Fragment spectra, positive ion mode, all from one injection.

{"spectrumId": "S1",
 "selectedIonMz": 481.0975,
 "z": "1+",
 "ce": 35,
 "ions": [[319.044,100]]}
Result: Mass differences fit C6H10O5 to 319.044. [M+H]+ of C21H20O13; a weak lead is Quercetagitrin, O=c1c(O)c(-c2ccc(O)c(O)c2)oc2cc(OC3OC(CO)C(O)C(O)C3O)c(O)c(O)c12 or something close to it. Likely class: Flavonoids. Confidence 0.58. Elutes at 30.9 min.
Possible structures for C21H20O13 [M+H]+ (probability): Gossypin, O=c1c(O)c(-c2ccc(O)c(O)c2)oc2c(OC3OC(CO)C(O)C(O)C3O)c(O)cc(O)c12, p=0.20; Quercetagitrin, O=c1c(O)c(-c2ccc(O)c(O)c2)oc2cc(OC3OC(CO)C(O)C(O)C3O)c(O)c(O)c12, p=0.04; not listed, p=0.76

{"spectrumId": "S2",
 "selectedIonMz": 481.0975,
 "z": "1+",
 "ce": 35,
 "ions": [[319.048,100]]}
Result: Mass differences fit C6H10O5 to 319.048. [M+H]+ of C21H20O13; a weak lead is Quercetagitrin, O=c1c(O)c(-c2ccc(O)c(O)c2)oc2cc(OC3OC(CO)C(O)C(O)C3O)c(O)c(O)c12 or something close to it. Likely class: Flavonoids. A better scan would help confirm this. Confidence 0.60. Elutes at 30.9 min.
Possible structures for C21H20O13 [M+H]+ (probability): Gossypin, O=c1c(O)c(-c2ccc(O)c(O)c2)oc2c(OC3OC(CO)C(O)C(O)C3O)c(O)cc(O)c12, p=0.16; Quercetagitrin, O=c1c(O)c(-c2ccc(O)c(O)c2)oc2cc(OC3OC(CO)C(O)C(O)C3O)c(O)c(O)c12, p=0.03; not listed, p=0.81

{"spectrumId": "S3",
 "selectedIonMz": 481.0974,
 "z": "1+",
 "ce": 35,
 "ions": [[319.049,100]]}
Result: Tentative composition C21H21O13+. A better scan would help confirm this. Elutes at 30.9 min.

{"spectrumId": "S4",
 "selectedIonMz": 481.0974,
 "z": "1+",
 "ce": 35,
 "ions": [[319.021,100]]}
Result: [M+H]+ of C21H20O13; a weak lead is Quercetagitrin, O=c1c(O)c(-c2ccc(O)c(O)c2)oc2cc(OC3OC(CO)C(O)C(O)C3O)c(O)c(O)c12 or something close to it. Likely class: Flavonoids. A better scan would help confirm this. Confidence 0.60. Elutes at 30.9 min.
Possible structures for C21H20O13 [M+H]+ (probability): Gossypin, O=c1c(O)c(-c2ccc(O)c(O)c2)oc2c(OC3OC(CO)C(O)C(O)C3O)c(O)cc(O)c12, p=0.16; Quercetagitrin, O=c1c(O)c(-c2ccc(O)c(O)c2)oc2cc(OC3OC(CO)C(O)C(O)C3O)c(O)c(O)c12, p=0.03; not listed, p=0.81

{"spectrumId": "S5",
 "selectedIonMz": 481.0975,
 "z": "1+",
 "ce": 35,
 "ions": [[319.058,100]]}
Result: [M+H]+ of C21H20O13; a weak lead is Quercetagitrin, O=c1c(O)c(-c2ccc(O)c(O)c2)oc2cc(OC3OC(CO)C(O)C(O)C3O)c(O)c(O)c12 or something close to it. Likely class: Flavonoids. A better scan would help confirm this. Confidence 0.60. Elutes at 30.9 min.
Possible structures for C21H20O13 [M+H]+ (probability): Gossypin, O=c1c(O)c(-c2ccc(O)c(O)c2)oc2c(OC3OC(CO)C(O)C(O)C3O)c(O)cc(O)c12, p=0.16; Quercetagitrin, O=c1c(O)c(-c2ccc(O)c(O)c2)oc2cc(OC3OC(CO)C(O)C(O)C3O)c(O)c(O)c12, p=0.03; not listed, p=0.81

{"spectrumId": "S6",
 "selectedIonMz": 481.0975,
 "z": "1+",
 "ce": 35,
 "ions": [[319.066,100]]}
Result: [M+H]+ of C21H20O13; a weak lead is Quercetagitrin, O=c1c(O)c(-c2ccc(O)c(O)c2)oc2cc(OC3OC(CO)C(O)C(O)C3O)c(O)c(O)c12 or something close to it. Likely class: Flavonoids. A better scan would help confirm this. Confidence 0.60. Elutes at 30.9 min.
Possible structures for C21H20O13 [M+H]+ (probability): Gossypin, O=c1c(O)c(-c2ccc(O)c(O)c2)oc2c(OC3OC(CO)C(O)C(O)C3O)c(O)cc(O)c12, p=0.16; Quercetagitrin, O=c1c(O)c(-c2ccc(O)c(O)c2)oc2cc(OC3OC(CO)C(O)C(O)C3O)c(O)c(O)c12, p=0.03; not listed, p=0.81

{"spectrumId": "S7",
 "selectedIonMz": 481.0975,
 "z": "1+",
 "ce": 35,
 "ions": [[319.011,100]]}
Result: [M+H]+ of C21H20O13; a weak lead is Quercetagitrin, O=c1c(O)c(-c2ccc(O)c(O)c2)oc2cc(OC3OC(CO)C(O)C(O)C3O)c(O)c(O)c12 or something close to it. Likely class: Flavonoids. A better scan would help confirm this. Confidence 0.60. Elutes at 30.9 min.
Possible structures for C21H20O13 [M+H]+ (probability): Gossypin, O=c1c(O)c(-c2ccc(O)c(O)c2)oc2c(OC3OC(CO)C(O)C(O)C3O)c(O)cc(O)c12, p=0.16; Quercetagitrin, O=c1c(O)c(-c2ccc(O)c(O)c2)oc2cc(OC3OC(CO)C(O)C(O)C3O)c(O)c(O)c12, p=0.03; not listed, p=0.81

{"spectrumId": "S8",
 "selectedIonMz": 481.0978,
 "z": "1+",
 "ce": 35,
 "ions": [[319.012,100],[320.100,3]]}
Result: Tentative composition C21H21O13+. A better scan would help confirm this. Much of the strong signal is not assigned to this ion. Elutes at 31.0 min.

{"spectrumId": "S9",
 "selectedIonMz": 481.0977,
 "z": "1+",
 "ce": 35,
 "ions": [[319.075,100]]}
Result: Tentative composition C21H21O13+. A better scan would help confirm this. Much of the strong signal is not assigned to this ion. Elutes at 31.0 min.

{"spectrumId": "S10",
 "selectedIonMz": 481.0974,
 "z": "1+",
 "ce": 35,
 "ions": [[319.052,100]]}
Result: Tentative composition C21H21O13+. A better scan would help confirm this. Elutes at 31.0 min.

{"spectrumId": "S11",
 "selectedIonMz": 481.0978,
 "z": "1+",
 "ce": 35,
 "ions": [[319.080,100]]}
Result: [M+H]+ of C21H20O13; a weak lead is Quercetagitrin, O=c1c(O)c(-c2ccc(O)c(O)c2)oc2cc(OC3OC(CO)C(O)C(O)C3O)c(O)c(O)c12 or something close to it. Likely class: Flavonoids. A better scan would help confirm this. Confidence 0.60. Elutes at 31.0 min.
Possible structures for C21H20O13 [M+H]+ (probability): Gossypin, O=c1c(O)c(-c2ccc(O)c(O)c2)oc2c(OC3OC(CO)C(O)C(O)C3O)c(O)cc(O)c12, p=0.16; Quercetagitrin, O=c1c(O)c(-c2ccc(O)c(O)c2)oc2cc(OC3OC(CO)C(O)C(O)C3O)c(O)c(O)c12, p=0.03; not listed, p=0.81

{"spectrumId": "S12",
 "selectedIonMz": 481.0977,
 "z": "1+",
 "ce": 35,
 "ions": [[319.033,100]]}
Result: Tentative composition C21H21O13+. A better scan would help confirm this. Much of the strong signal is not assigned to this ion. Elutes at 31.0 min.

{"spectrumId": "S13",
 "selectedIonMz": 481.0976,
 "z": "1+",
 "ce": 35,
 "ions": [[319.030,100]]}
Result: [M+H]+ of C21H20O13; a weak lead is Quercetagitrin, O=c1c(O)c(-c2ccc(O)c(O)c2)oc2cc(OC3OC(CO)C(O)C(O)C3O)c(O)c(O)c12 or something close to it. Likely class: Flavonoids. A better scan would help confirm this. Confidence 0.60. Elutes at 31.0 min.
Possible structures for C21H20O13 [M+H]+ (probability): Gossypin, O=c1c(O)c(-c2ccc(O)c(O)c2)oc2c(OC3OC(CO)C(O)C(O)C3O)c(O)cc(O)c12, p=0.16; Quercetagitrin, O=c1c(O)c(-c2ccc(O)c(O)c2)oc2cc(OC3OC(CO)C(O)C(O)C3O)c(O)c(O)c12, p=0.03; not listed, p=0.81

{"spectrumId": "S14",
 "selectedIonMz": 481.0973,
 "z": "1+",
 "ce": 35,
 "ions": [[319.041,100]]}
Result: Mass differences fit C6H10O5 to 319.041. Composition C21H21O13+; not identified further. Much of the strong signal is not assigned to this ion. Elutes at 31.0 min.

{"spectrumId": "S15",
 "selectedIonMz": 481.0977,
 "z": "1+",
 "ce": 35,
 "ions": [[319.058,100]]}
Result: [M+H]+ of C21H20O13; a weak lead is Quercetagitrin, O=c1c(O)c(-c2ccc(O)c(O)c2)oc2cc(OC3OC(CO)C(O)C(O)C3O)c(O)c(O)c12 or something close to it. Likely class: Flavonoids. A better scan would help confirm this. Confidence 0.60. Elutes at 31.0 min.
Possible structures for C21H20O13 [M+H]+ (probability): Gossypin, O=c1c(O)c(-c2ccc(O)c(O)c2)oc2c(OC3OC(CO)C(O)C(O)C3O)c(O)cc(O)c12, p=0.16; Quercetagitrin, O=c1c(O)c(-c2ccc(O)c(O)c2)oc2cc(OC3OC(CO)C(O)C(O)C3O)c(O)c(O)c12, p=0.03; not listed, p=0.81

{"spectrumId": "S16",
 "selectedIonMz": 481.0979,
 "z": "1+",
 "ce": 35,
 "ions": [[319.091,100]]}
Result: Tentative composition C21H21O13+. A better scan would help confirm this. Much of the strong signal is not assigned to this ion. Elutes at 31.1 min.

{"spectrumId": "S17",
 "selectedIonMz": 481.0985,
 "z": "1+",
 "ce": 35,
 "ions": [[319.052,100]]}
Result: Tentative composition C21H21O13+. A better scan would help confirm this. Elutes at 31.1 min.

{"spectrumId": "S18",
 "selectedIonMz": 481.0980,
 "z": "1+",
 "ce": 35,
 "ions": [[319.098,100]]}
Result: [M+H]+ of C21H20O13; a weak lead is Quercetagitrin, O=c1c(O)c(-c2ccc(O)c(O)c2)oc2cc(OC3OC(CO)C(O)C(O)C3O)c(O)c(O)c12 or something close to it. Likely class: Flavonoids. A better scan would help confirm this. Confidence 0.60. Elutes at 31.1 min.
Possible structures for C21H20O13 [M+H]+ (probability): Gossypin, O=c1c(O)c(-c2ccc(O)c(O)c2)oc2c(OC3OC(CO)C(O)C(O)C3O)c(O)cc(O)c12, p=0.16; Quercetagitrin, O=c1c(O)c(-c2ccc(O)c(O)c2)oc2cc(OC3OC(CO)C(O)C(O)C3O)c(O)c(O)c12, p=0.03; not listed, p=0.81

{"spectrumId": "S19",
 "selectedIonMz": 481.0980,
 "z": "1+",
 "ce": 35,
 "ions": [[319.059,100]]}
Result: [M+H]+ of C21H20O13; a weak lead is Quercetagitrin, O=c1c(O)c(-c2ccc(O)c(O)c2)oc2cc(OC3OC(CO)C(O)C(O)C3O)c(O)c(O)c12 or something close to it. Likely class: Flavonoids. A better scan would help confirm this. Confidence 0.60. Elutes at 31.1 min.
Possible structures for C21H20O13 [M+H]+ (probability): Gossypin, O=c1c(O)c(-c2ccc(O)c(O)c2)oc2c(OC3OC(CO)C(O)C(O)C3O)c(O)cc(O)c12, p=0.16; Quercetagitrin, O=c1c(O)c(-c2ccc(O)c(O)c2)oc2cc(OC3OC(CO)C(O)C(O)C3O)c(O)c(O)c12, p=0.03; not listed, p=0.81

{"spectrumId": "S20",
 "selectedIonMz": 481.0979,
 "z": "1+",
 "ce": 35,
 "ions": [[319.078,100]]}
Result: [M+H]+ of C21H20O13; a weak lead is Quercetagitrin, O=c1c(O)c(-c2ccc(O)c(O)c2)oc2cc(OC3OC(CO)C(O)C(O)C3O)c(O)c(O)c12 or something close to it. Likely class: Flavonoids. A better scan would help confirm this. Confidence 0.60. Elutes at 31.1 min.
Possible structures for C21H20O13 [M+H]+ (probability): Gossypin, O=c1c(O)c(-c2ccc(O)c(O)c2)oc2c(OC3OC(CO)C(O)C(O)C3O)c(O)cc(O)c12, p=0.16; Quercetagitrin, O=c1c(O)c(-c2ccc(O)c(O)c2)oc2cc(OC3OC(CO)C(O)C(O)C3O)c(O)c(O)c12, p=0.03; not listed, p=0.81

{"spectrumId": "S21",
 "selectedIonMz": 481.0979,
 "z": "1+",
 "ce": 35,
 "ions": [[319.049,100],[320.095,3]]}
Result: Tentative composition C21H21O13+. A better scan would help confirm this. Elutes at 31.1 min.

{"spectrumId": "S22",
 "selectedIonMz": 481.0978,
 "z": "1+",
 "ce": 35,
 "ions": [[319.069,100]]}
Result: [M+H]+ of C21H20O13; a weak lead is Quercetagitrin, O=c1c(O)c(-c2ccc(O)c(O)c2)oc2cc(OC3OC(CO)C(O)C(O)C3O)c(O)c(O)c12 or something close to it. Likely class: Flavonoids. A better scan would help confirm this. Confidence 0.60. Elutes at 31.1 min.
Possible structures for C21H20O13 [M+H]+ (probability): Gossypin, O=c1c(O)c(-c2ccc(O)c(O)c2)oc2c(OC3OC(CO)C(O)C(O)C3O)c(O)cc(O)c12, p=0.16; Quercetagitrin, O=c1c(O)c(-c2ccc(O)c(O)c2)oc2cc(OC3OC(CO)C(O)C(O)C3O)c(O)c(O)c12, p=0.03; not listed, p=0.81

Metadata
Listed for the study as a whole: Lotus japonicus, blank sample
Instrument: LTQ-FT (Thermo Fisher Scientific)
Sample metadata: organism: Lotus japonicus; ecotype: MG-20; tissue: flower
Study: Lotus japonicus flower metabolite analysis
